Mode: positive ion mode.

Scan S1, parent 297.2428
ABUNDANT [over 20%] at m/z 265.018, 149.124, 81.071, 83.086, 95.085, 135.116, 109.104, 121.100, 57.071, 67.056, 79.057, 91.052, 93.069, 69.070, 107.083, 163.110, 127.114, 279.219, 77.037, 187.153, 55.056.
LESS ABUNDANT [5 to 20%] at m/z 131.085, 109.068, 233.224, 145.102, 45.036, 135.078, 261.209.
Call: Ion formula C18H33O3+; adduct and structure open. Some main peaks are unassigned, so the spectrum may be mixed. Elutes at 374 s.

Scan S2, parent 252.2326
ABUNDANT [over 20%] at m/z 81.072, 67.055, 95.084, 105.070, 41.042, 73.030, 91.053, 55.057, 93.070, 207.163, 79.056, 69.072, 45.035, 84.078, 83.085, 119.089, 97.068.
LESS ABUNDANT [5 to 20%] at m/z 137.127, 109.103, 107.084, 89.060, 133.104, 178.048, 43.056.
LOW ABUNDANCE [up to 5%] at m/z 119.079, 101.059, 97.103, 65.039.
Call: Ion formula C16H30NO+; adduct and structure open. This ion alone may not settle the call. Some main peaks are unassigned, so the spectrum may be mixed. Elutes at 374 s.

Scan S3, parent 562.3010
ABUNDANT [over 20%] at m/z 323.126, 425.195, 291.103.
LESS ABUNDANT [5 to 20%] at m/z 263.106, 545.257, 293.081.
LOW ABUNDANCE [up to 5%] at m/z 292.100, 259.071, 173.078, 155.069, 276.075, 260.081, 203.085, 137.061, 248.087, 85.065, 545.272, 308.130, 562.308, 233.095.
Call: Best ion formula, uncertain: C30H44NO9+. Some main peaks are unassigned, so the spectrum may be mixed. Elutes at 374 s.

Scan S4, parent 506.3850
ABUNDANT [over 20%] at m/z 453.336 [C30H45O3+ loss of 2 H2O + NH3], 205.157 [C14H21O+], 425.338 [C29H45O2+ loss of CH7NO3], 471.347 [C30H47O4+ loss of H2O + NH3], 201.163 [C15H21+], 407.329 [C29H43O+ loss of CH9NO4], 389.327 [C22H45O5+ loss of C8H7N], 223.172 [C14H23O2+], 187.147 [C14H19+], 506.379 [C30H52NO5+ precursor], 189.168, 207.171, 145.100 [C11H13+], 147.118 [C11H15+], 215.176, 161.129, 151.116, 177.163 [C13H21+], 175.152, 171.119.
LESS ABUNDANT [5 to 20%] at m/z 219.177, 163.117, 247.173, 119.085 [C9H11+], 123.115, 163.149 [C12H19+], 159.118 [C12H15+], 203.179 [C15H23+].
Call: [M+NH4]+ of C30H48O5; probably euscaphic acid, CC1CCC2(C(=O)O)CCC3(C)C(=CCC4C5(C)CC(O)C(O)C(C)(C)C5CCC43C)C2C1(C)O or a near isomer. Likely class: Prenol lipids. Elutes at 375 s.
Chance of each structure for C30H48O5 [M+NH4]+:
euscaphic acid, CC1CCC2(C(=O)O)CCC3(C)C(=CCC4C5(C)CC(O)C(O)C(C)(C)C5CCC43C)C2C1(C)O 0.08
arjunic acid, CC1(C)CCC2(C(=O)O)CCC3(C)C(=CCC4C5(C)CC(O)C(O)C(C)(C)C5CCC43C)C2C1O 0.05
not listed 0.87

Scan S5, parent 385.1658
ABUNDANT [over 20%] at m/z 137.060 [C8H9O2+], 385.160, 329.099, 177.053 [C10H9O3+].
LESS ABUNDANT [5 to 20%] at m/z 107.049 [C7H7O+], 233.116 [C14H17O3+ loss of C8H8O3], 193.048 [C10H9O4+ loss of C12H16O2], 205.048 [C11H9O4+ loss of C11H16O2], 165.054 [C9H9O3+], 261.111 [C15H17O4+ loss of C7H8O2], 153.047.
LOW ABUNDANCE [up to 5%] at m/z 301.103, 179.033 [C9H7O4+], 223.143, 337.100, 317.108, 295.199, 105.035, 203.109, 163.076, 151.075, 149.063, 305.247, 261.098, 93.037, 121.066, 165.064, 293.209.
Call: Tentatively COc1ccc(C2COc3cc(OC)c(CC=C(C)C)c(O)c3C2=O)c(O)c1 or a related isomer (C22H24O6, [M+H]+). Elutes at 376 s.

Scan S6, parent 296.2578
ABUNDANT [over 20%] at m/z 81.072 [C6H9+], 296.257 [C18H34NO2+ precursor], 279.239, 95.085 [C7H11+], 67.056, 109.103, 69.069 [C5H9+], 135.117 [C10H15+ loss of C8H19NO2], 91.055 [C7H7+], 187.138, 73.029 [C3H5O2+], 93.071 [C7H9+], 79.054 [C6H7+], 107.087 [C8H11+ loss of C10H23NO2], 83.086 [C6H11+], 251.190, 89.062, 152.112, 139.111 [C9H15O+ loss of C9H19NO], 121.103 [C9H13+ loss of C9H21NO2], 261.219 [C18H29O+ loss of H2O + NH3], 173.129, 205.193, 77.040 [C6H5+], 195.119, 97.102 [C7H13+ loss of C11H21NO2], 153.126 [C10H17O+ loss of C8H17NO], 123.126.
Call: Best ion formula, uncertain: C18H34NO2+. Elutes at 377 s.

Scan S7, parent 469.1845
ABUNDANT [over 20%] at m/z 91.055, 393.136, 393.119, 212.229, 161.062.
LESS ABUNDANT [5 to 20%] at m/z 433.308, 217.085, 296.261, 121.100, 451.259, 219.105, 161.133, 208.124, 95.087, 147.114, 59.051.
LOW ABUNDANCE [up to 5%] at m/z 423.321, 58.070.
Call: Fragments with one fitting formula: 161.133 C12H17+, 91.055 C7H7+. Elutes at 377 s.

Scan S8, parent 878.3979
ABUNDANT [over 20%] at m/z 878.395 [C40H64NO20+ precursor].
LESS ABUNDANT [5 to 20%] at m/z 155.070 [C8H11O3+], 241.106 [C12H17O5+], 327.145 [C16H23O7+], 861.371 [C40H61O20+ loss of NH3], 431.185 [C27H27O5+], 517.229 [C24H37O12+], 499.218 [C24H35O11+], 345.154 [C16H25O8+], 413.172 [C27H25O4+].
LOW ABUNDANCE [up to 5%] at m/z 69.034 [C4H5O+], 259.121, 413.194, 837.538, 757.329 [C36H53O17+ loss of C4H11NO3], 689.302 [C32H49O16+ loss of C8H15NO4], 511.326 [C28H47O8+], 775.334 [C36H55O18+ loss of C4H9NO2], 431.235 [C32H31O+], 671.286, 603.253 [C24H43O17+], 603.275, 603.299 [C29H47O13+], 585.257, 585.273 [C25H45O15+], 517.203, 193.084, 173.082 [C8H13O4+].
Call: Best ion formula, uncertain: C40H64NO20+. Elutes at 378 s.

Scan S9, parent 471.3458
ABUNDANT [over 20%] at m/z 219.102 [C13H15O3+], 397.128, 205.160 [C14H21O+], 453.195, 407.332 [C29H43O+ loss of CH2O2 + H2O], 201.163 [C15H21+].
LESS ABUNDANT [5 to 20%] at m/z 177.165 [C13H21+], 389.322 [C29H41+ loss of CH6O4], 187.148 [C14H19+], 453.324, 175.141, 163.040 [C9H7O3+], 411.189, 145.102 [C11H13+], 119.089, 177.090 [C11H13O2+], 247.094, 247.165, 189.165 [C14H21+], 95.086 [C7H11+], 203.181 [C15H23+], 219.168, 163.149 [C12H19+], 201.091 [C13H13O2+], 191.105 [C12H15O2+], 425.323, 107.084 [C8H11+], 213.162 [C16H21+].
Call: C30H47O4+; most likely C30H46O4 as [M+H]+. No structure assigned. Elutes at 378 s.
Chance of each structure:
euscaphic acid, CC1CCC2(C(=O)O)CCC3(C)C(=CCC4C5(C)CC(O)C(O)C(C)(C)C5CCC43C)C2C1(C)O as [M+H-H2O]+ 0.14
Goreishic acid I, CC1=C2C3=CCC4C5(C)CC(O)C(O)C(C)(C)C5CCC4(C)C3(C)CCC2(C(=O)O)CCC1C as [M+H]+ 0.07
Camaldulenic acid, CC1(C)CCC2(C(=O)O)CCC3(C)C(=C2C1)C=CC1C2(C)CC(O)C(O)C(C)(C)C2CCC13C as [M+H]+ 0.06
Lup-20(29)-en-28-oic acid, 2,3-dihydroxy-, C=C(C)C1CCC2(C(=O)O)CCC3(C)C(=CCC4C5(C)CC(O)C(O)C(C)(C)C5CCC43C)C12 as [M+H]+ 0.03
not listed 0.70

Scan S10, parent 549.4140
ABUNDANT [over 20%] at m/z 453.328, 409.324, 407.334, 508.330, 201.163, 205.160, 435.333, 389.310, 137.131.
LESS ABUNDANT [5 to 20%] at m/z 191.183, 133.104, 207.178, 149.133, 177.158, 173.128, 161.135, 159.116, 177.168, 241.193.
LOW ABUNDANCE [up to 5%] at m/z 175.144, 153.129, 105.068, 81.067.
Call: Best ion formula, uncertain: C33H57O6+. This scan alone may not settle the call. Some main peaks are unassigned, so the spectrum may be mixed. Elutes at 378 s.

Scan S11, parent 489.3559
ABUNDANT [over 20%] at m/z 201.164 [C15H21+], 407.331 [C29H43O+ loss of CH6O4], 453.334 [C30H45O3+ loss of 2 H2O], 205.161 [C14H21O+], 425.341 [C29H45O2+ loss of CH2O2 + H2O], 189.163 [C14H21+], 435.325 [C30H43O2+ loss of 3 H2O], 443.348, 187.148 [C14H19+], 489.350, 147.117 [C11H15+], 471.350 [C30H47O4+ loss of H2O], 389.322 [C29H41+ loss of CH8O5], 119.086 [C9H11+].
LESS ABUNDANT [5 to 20%] at m/z 133.101 [C10H13+], 213.164 [C16H21+], 241.193, 107.084 [C8H11+], 177.161, 95.086 [C7H11+], 149.132 [C11H17+], 159.116 [C12H15+], 219.172, 131.085 [C10H11+], 135.118 [C10H15+], 207.173 [C14H23O+], 163.150, 199.147 [C15H19+].
Call: [M+H]+ of C30H48O5; probably euscaphic acid, CC1CCC2(C(=O)O)CCC3(C)C(=CCC4C5(C)CC(O)C(O)C(C)(C)C5CCC43C)C2C1(C)O or a near isomer. Elutes at 379 s.
Chance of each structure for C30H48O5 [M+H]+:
euscaphic acid, CC1CCC2(C(=O)O)CCC3(C)C(=CCC4C5(C)CC(O)C(O)C(C)(C)C5CCC43C)C2C1(C)O 0.47
arjunic acid, CC1(C)CCC2(C(=O)O)CCC3(C)C(=CCC4C5(C)CC(O)C(O)C(C)(C)C5CCC43C)C2C1O 0.07
CC(C(=O)O)C1(O)CCC2C3=CCC4C5(C)CC(O)C(O)C(C)(C)C5CCC4(C)C3(C)CCC21C 0.04
CC1(C)CCC2(C(=O)O)CCC3(C)C(=CCC4C5(C)CC(O)C(O)C(C)(C)C5CCC43C)C2(O)C1 0.04
not listed 0.38

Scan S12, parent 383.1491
ABUNDANT [over 20%] at m/z 383.150 [C22H23O6+ precursor], 299.092 [C17H15O5+ loss of C5H8O].
LESS ABUNDANT [5 to 20%] at m/z 283.062 [C16H11O5+ loss of C6H12O], 284.065, 327.085 [C18H15O6+ loss of C4H8], 269.082 [C16H13O4+ loss of C6H10O2], 269.043 [C15H9O5+ loss of C7H14O], 297.088, 286.080, 255.070, 313.135, 257.085, 229.054.
LOW ABUNDANCE [up to 5%] at m/z 271.060 [C15H11O5+ loss of C7H12O], 313.154, 341.130, 213.057 [C13H9O3+ loss of C9H14O3], 320.256, 315.160, 193.119, 67.056 [C5H7+], 269.070, 256.067, 242.056, 123.048, 149.059 [C9H9O2+], 303.217, 259.092.
Call: C22H23O6+; most likely C22H22O6 as [M+H]+. No structure assigned. Elutes at 381 s.

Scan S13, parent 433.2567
ABUNDANT [over 20%] at m/z 133.066 [C9H9O+], 147.079, 121.066 [C8H9O+], 181.084 [C10H13O3+], 119.086 [C9H11+], 107.050 [C7H7O+], 135.080 [C9H11O+].
LESS ABUNDANT [5 to 20%] at m/z 226.064, 223.132 [C13H19O3+], 105.072, 391.208, 81.074, 163.068, 107.084, 93.067.
LOW ABUNDANCE [up to 5%] at m/z 120.087.
Call: Best ion formula, uncertain: C25H37O6+. This ion alone may not settle the call. Elutes at 381 s.

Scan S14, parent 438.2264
ABUNDANT [over 20%] at m/z 133.065 [C9H9O+], 107.049 [C7H7O+], 163.076 [C10H11O2+], 105.071 [C8H9+], 91.055 [C7H7+], 149.022 [C8H5O3+].
LESS ABUNDANT [5 to 20%] at m/z 181.088 [C10H13O3+].
LOW ABUNDANCE [up to 5%] at m/z 145.060, 79.052.
Call: Best ion formula, uncertain: C26H32NO5+. Elutes at 381 s.

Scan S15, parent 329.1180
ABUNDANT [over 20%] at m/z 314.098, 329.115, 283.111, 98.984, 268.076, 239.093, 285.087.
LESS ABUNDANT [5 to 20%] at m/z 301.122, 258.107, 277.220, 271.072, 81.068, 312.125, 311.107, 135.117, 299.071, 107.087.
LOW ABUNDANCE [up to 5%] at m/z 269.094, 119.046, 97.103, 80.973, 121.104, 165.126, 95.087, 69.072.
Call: Precursor loses CO to 301.122, CH2O2 to 283.111. Fragments with one fitting formula: 107.087 C8H11+. Elutes at 384 s.

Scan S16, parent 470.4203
ABUNDANT [over 20%] at m/z 470.418 [C28H56NO4+ precursor], 392.390 [C26H50NO+ loss of C2H6O3], 410.401 [C26H52NO2+ loss of C2H4O2], 378.388, 360.360 [C25H46N+ loss of C3H10O4], 392.369, 360.374.
LESS ABUNDANT [5 to 20%] at m/z 80.051, 322.308 [C21H40NO+ loss of C7H16O3], 69.071 [C5H9+], 95.086 [C7H11+].
LOW ABUNDANCE [up to 5%] at m/z 87.042, 84.079, 117.095, 105.071 [C8H9+].
Call: Best ion formula, uncertain: C28H56NO4+. Elutes at 384 s.

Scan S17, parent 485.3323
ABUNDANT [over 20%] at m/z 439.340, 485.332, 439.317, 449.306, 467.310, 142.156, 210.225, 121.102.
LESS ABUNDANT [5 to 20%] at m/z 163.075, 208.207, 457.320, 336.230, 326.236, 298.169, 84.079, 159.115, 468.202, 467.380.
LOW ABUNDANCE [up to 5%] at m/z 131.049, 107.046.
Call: Fragments with one fitting formula: 121.102 C9H13+, 84.079 C5H10N+. Elutes at 384 s.

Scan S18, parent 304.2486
ABUNDANT [over 20%] at m/z 91.055 [C7H7+], 212.237 [C14H30N+ loss of C2H4O4].
LESS ABUNDANT [5 to 20%] at m/z 58.067, 269.212 [C16H29O3+ loss of H2O + NH3], 223.208, 127.112 [C8H15O+ loss of C8H19NO3].
LOW ABUNDANCE [up to 5%] at m/z 83.087, 65.041, 57.073, 111.114, 81.069, 67.057, 251.211, 70.066, 139.078, 111.078, 109.100, 41.040, 135.115.
Call: Best ion formula, uncertain: C16H34NO4+. Elutes at 385 s.

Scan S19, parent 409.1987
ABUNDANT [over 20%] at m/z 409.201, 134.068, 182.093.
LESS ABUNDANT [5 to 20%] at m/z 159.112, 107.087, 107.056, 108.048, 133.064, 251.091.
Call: Ion formula C23H30NaO5+; adduct and structure open. This ion alone may not settle the call. Elutes at 386 s.

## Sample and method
MS platform: TripleTOF 5600
This injection: run type: pooled QC; method: positive mode, TripleTOF 5600
Study: Nitrogen deposition soil samples
Accession: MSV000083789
